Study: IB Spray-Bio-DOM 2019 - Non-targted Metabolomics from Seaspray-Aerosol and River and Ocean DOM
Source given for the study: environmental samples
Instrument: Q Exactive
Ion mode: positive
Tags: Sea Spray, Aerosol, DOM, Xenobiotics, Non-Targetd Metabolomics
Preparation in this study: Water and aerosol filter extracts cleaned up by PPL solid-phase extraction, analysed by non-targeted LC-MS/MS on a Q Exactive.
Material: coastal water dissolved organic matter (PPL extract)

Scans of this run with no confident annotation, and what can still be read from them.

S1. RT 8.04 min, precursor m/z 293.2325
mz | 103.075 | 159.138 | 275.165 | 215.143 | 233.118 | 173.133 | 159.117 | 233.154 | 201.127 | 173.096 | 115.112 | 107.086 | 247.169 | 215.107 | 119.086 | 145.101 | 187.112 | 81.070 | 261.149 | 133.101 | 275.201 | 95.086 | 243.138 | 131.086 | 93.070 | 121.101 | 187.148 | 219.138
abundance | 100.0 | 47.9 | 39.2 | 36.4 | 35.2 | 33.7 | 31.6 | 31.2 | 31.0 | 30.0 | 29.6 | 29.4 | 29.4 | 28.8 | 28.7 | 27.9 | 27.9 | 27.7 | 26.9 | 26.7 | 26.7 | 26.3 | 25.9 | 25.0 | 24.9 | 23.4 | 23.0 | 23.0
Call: Likely formula C15H32O5 ([M+H]+, ion C15H33O5+).
Annotated peaks: 81.070 C6H9+; 93.070 C7H9+; 95.086 C7H11+; 103.075 C5H11O2+; 107.086 C8H11+; 115.112 C7H15O+; 119.086 C9H11+; 121.101 C9H13+; 131.086 C10H11+; 133.101 C10H13+; 145.101 C11H13+; 159.117 C12H15+; 159.138 C9H19O2+

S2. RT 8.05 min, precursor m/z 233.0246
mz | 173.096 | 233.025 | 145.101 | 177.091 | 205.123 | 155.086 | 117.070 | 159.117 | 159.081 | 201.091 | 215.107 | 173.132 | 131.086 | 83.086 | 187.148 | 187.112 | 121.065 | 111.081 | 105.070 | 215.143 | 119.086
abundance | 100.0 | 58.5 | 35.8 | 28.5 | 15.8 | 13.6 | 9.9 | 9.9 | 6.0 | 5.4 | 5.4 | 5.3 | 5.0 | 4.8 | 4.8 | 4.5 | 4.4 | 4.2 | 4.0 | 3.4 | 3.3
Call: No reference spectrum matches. No confident formula.

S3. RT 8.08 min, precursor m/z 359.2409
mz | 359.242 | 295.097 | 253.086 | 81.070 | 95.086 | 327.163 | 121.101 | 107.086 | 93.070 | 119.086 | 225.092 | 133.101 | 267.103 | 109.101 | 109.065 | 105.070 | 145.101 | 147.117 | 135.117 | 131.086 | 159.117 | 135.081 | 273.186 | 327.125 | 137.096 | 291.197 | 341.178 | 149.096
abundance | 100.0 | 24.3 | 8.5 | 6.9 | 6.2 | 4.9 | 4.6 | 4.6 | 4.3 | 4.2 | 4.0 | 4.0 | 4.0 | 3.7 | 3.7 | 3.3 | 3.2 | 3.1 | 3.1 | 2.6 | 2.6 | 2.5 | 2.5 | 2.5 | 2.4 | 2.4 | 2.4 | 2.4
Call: Likely formula C17H36O6 ([M+Na]+, ion C17H36NaO6+). Another ion of the same compound would help confirm this.
Annotated peaks: 81.070 C6H9+; 93.070 C7H9+; 95.086 C7H11+; 105.070 C8H9+; 107.086 C8H11+; 109.065 C7H9O+; 109.101 C8H13+; 119.086 C9H11+; 121.101 C9H13+; 131.086 C10H11+; 133.101 C10H13+; 135.081 C9H11O+; 135.117 C10H15+; 137.096 C9H13O+; 145.101 C11H13+; 147.117 C11H15+; 149.096 C10H13O+; 159.117 C12H15+; 359.242 C17H36NaO6+ precursor
